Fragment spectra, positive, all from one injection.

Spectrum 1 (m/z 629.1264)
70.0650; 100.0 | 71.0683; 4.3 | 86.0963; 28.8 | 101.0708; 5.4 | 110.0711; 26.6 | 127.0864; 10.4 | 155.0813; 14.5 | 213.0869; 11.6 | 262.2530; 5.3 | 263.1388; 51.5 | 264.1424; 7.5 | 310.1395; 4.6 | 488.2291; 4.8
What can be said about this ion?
Likely inorganic or metal-containing ion. A better scan would help confirm this. Energy setting: 30.

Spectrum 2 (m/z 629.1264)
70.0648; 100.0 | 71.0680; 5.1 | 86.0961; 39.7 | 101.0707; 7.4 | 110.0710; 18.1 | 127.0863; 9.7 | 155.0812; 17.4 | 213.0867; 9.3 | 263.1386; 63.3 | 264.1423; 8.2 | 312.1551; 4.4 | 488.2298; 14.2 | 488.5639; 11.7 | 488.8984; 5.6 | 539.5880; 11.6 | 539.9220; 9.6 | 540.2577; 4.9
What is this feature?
Likely inorganic or metal-containing ion. A better scan would help confirm this. Energy setting: 25.

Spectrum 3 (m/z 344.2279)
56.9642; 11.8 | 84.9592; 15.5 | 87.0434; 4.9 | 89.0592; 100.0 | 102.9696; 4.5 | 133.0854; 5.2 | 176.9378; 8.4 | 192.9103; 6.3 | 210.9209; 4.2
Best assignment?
[M+NH4]+ of C14H30O8; best candidate, uncertain: heptaethylene glycol, OCCOCCOCCOCCOCCOCCOCCO. A better scan would help confirm this. Energy setting: 50.
Assigned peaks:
87.0434 C4H7O2+
89.0592 C4H9O2+
133.0854 C6H13O3+
Chance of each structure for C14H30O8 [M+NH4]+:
heptaethylene glycol, OCCOCCOCCOCCOCCOCCOCCO: 0.58
not listed: 0.42

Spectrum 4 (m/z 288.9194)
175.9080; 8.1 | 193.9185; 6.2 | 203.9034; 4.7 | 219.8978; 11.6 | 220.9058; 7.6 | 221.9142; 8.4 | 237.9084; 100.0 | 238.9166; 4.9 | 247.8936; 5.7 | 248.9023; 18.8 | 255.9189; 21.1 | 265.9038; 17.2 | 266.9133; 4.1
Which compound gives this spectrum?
Likely inorganic or metal-containing ion. Energy setting: 25.

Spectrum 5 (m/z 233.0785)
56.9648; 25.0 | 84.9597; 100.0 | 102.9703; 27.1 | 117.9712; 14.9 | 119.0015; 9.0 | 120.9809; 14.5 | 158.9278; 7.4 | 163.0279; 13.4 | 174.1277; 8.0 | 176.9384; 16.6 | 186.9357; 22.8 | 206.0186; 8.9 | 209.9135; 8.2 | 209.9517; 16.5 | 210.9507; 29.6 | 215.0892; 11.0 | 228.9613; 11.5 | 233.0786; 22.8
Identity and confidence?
Likely calcium adduct ion: CaC8H19NO2S+. Energy setting: 30.

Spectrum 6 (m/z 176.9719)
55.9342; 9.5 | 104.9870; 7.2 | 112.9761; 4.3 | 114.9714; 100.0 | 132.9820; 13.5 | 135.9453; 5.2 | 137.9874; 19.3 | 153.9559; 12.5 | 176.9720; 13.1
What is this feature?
Likely inorganic or metal-containing ion. Energy setting: 20.

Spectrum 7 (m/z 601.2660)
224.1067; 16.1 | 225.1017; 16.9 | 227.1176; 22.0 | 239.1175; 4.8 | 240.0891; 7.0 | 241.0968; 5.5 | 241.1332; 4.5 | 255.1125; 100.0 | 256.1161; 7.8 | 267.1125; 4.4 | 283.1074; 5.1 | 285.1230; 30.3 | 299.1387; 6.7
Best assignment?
The ion is C33H37N4O7+. Class: Tetrapyrroles and derivatives. A better scan would help confirm this. Energy setting: 50.
Assigned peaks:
224.1067 C15H14NO+
225.1017 C14H13N2O+
227.1176 C14H15N2O+
239.1175 C15H15N2O+
241.0968 C14H13N2O2+
241.1332 C15H17N2O+
255.1125 C15H15N2O2+
267.1125 C16H15N2O2+
283.1074 C16H15N2O3+
285.1230 C16H17N2O3+
299.1387 C17H19N2O3+

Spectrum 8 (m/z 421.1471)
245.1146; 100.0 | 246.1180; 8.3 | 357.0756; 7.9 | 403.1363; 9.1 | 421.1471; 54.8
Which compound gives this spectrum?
Ion C19H26NaO9+, likely [M+Na]+ of C19H26O9; structure open. Energy setting: 25.
Assigned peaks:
245.1146 C13H18NaO3+
403.1363 C19H24NaO8+
421.1471 C19H26NaO9+ precursor

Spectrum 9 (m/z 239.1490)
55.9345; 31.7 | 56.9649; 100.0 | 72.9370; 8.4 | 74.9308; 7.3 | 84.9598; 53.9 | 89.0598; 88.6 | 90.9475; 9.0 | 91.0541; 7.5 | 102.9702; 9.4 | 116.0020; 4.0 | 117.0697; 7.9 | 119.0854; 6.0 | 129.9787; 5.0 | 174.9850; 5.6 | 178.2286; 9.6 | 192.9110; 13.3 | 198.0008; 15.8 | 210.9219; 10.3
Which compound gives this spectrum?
The ion is C10H23O6+. Some main peaks are unassigned, so the spectrum may be mixed. Energy setting: 50.

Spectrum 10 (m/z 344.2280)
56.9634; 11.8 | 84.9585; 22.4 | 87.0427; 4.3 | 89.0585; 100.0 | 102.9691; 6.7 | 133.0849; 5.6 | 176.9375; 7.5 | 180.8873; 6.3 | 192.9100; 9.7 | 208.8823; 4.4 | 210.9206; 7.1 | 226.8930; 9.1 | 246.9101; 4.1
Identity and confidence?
Best ion formula, uncertain: C14H34NO8+. Energy setting: 50.

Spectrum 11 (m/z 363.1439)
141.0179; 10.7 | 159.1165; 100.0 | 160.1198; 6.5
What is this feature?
Best ion formula, uncertain: C19H23O7+. Energy setting: 25.
Assigned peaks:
141.0179 C6H5O4+
159.1165 C12H15+

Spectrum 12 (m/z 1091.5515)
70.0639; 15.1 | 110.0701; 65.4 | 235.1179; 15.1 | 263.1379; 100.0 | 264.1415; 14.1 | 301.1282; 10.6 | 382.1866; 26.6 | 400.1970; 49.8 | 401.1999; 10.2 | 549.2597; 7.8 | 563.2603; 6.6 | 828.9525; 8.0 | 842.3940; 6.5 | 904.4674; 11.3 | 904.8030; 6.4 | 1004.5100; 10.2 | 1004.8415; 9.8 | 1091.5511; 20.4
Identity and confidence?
Best ion formula, uncertain: C51H75N14O11S+. Energy setting: 25.
Assigned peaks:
235.1179 C10H19O6+
263.1379 C12H17N5O2+•
1004.5100 C51H66N13O9+
1091.5511 C51H75N14O11S+ precursor

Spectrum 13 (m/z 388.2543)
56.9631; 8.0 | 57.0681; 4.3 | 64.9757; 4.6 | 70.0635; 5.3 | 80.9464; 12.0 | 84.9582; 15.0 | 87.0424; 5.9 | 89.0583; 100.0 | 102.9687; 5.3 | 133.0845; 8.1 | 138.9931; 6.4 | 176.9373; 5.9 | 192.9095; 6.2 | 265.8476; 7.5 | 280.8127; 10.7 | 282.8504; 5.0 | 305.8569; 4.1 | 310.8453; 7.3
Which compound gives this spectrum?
Best ion formula, uncertain: C16H38NO9+. Energy setting: 50.

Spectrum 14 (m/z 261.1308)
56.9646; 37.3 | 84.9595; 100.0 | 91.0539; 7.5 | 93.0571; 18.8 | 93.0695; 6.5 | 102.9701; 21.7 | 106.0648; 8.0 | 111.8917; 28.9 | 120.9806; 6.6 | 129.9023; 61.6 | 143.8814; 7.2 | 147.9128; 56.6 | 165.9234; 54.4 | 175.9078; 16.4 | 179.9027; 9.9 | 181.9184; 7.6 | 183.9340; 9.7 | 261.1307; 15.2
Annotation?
The ion is C10H22NaO6+. Another ion of the same compound would help confirm this. Some main peaks are unassigned, so the spectrum may be mixed. Energy setting: 50.

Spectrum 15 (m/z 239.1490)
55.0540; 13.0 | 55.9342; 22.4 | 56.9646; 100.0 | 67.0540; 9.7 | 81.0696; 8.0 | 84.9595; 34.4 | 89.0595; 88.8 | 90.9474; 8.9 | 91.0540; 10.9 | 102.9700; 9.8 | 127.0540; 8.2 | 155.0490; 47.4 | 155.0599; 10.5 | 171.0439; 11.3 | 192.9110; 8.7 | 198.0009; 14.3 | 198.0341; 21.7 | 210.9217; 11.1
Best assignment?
The ion is C10H23O6+. A better scan would help confirm this. Some main peaks are unassigned, so the spectrum may be mixed. Energy setting: 50.

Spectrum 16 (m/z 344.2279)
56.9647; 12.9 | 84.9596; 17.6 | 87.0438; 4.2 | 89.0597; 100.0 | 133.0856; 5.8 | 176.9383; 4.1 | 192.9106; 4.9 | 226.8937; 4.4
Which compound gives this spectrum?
Likely heptaethylene glycol, OCCOCCOCCOCCOCCOCCOCCO (C14H30O8, [M+NH4]+). A better scan would help confirm this. Energy setting: 50.
Assigned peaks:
87.0438 C4H7O2+
89.0597 C4H9O2+ (piece *CCOCCO)
133.0856 C6H13O3+ (piece *CCOCCOCCO)
Chance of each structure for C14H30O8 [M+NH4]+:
heptaethylene glycol, OCCOCCOCCOCCOCCOCCOCCO: 0.72
not listed: 0.28

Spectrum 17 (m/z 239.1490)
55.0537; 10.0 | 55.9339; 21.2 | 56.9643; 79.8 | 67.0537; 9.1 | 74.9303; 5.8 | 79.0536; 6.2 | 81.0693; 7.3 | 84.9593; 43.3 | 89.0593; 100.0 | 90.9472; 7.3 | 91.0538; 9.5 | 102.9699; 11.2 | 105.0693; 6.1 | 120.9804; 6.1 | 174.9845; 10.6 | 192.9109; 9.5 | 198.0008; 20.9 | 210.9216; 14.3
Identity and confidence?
Tentatively pentaethylene glycol, OCCOCCOCCOCCOCCO or a related isomer (C10H22O6, [M+H]+). Some main peaks are unassigned, so the spectrum may be mixed. Energy setting: 50.

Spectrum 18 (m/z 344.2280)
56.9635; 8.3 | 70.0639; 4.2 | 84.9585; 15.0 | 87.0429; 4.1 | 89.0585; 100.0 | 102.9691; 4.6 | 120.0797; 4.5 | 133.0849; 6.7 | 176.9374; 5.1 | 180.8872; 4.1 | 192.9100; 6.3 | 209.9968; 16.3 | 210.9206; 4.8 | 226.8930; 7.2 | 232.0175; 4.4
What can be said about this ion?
Best ion formula, uncertain: C14H34NO8+. Energy setting: 50.

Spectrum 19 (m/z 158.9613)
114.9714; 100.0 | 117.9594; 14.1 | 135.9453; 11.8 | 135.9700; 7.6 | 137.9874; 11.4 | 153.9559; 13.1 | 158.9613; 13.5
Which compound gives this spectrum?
Likely inorganic or metal-containing ion. Energy setting: 10.

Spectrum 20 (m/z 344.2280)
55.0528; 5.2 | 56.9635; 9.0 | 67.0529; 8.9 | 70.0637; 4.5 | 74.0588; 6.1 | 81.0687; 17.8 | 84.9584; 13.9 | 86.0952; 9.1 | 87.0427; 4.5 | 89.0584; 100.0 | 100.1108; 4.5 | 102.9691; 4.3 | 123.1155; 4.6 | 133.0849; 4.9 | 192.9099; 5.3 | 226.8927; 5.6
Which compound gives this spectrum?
Best ion formula, uncertain: C14H34NO8+. Energy setting: 50.

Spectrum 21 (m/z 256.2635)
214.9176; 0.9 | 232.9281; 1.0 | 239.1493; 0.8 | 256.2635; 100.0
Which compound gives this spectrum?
The ion is C16H34NO+. A better scan would help confirm this. Energy setting: 10.

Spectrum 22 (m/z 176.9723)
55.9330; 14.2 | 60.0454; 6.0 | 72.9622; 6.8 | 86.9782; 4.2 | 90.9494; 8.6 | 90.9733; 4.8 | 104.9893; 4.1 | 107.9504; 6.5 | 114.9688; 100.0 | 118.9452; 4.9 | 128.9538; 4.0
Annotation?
Likely inorganic or metal-containing ion. Energy setting: 25.

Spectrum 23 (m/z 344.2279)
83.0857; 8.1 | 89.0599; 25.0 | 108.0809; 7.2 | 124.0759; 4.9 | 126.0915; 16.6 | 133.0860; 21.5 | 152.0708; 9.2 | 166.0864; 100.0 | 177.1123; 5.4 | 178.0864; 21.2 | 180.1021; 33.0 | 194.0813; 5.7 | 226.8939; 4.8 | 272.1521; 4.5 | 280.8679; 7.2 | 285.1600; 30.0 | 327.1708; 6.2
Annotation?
Best ion formula, uncertain: C14H34NO8+. A better scan would help confirm this. Energy setting: 25.
Assigned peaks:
83.0857 C6H11+
89.0599 C4H9O2+
133.0860 C6H13O3+
152.0708 C8H10NO2+
166.0864 C9H12NO2+
177.1123 C8H17O4+
178.0864 C10H12NO2+
180.1021 C10H14NO2+

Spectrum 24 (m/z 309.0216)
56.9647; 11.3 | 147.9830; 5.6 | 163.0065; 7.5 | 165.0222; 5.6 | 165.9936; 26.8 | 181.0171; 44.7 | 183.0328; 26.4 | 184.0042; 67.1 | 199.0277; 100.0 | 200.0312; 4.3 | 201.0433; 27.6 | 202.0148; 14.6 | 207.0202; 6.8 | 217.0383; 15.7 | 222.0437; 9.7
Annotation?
Likely metal adduct ion. Energy setting: 50.

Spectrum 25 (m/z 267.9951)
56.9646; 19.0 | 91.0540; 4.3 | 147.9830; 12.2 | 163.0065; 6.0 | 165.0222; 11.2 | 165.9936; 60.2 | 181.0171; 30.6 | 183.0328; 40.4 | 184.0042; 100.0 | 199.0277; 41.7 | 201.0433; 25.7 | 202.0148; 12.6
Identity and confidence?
Likely calcium adduct ion: CaC9H10NO4S+. Energy setting: 50.

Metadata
Source given for the study: Homo sapiens
Title: Recurrent unidentified spectra of human plasma (consensus spectra)
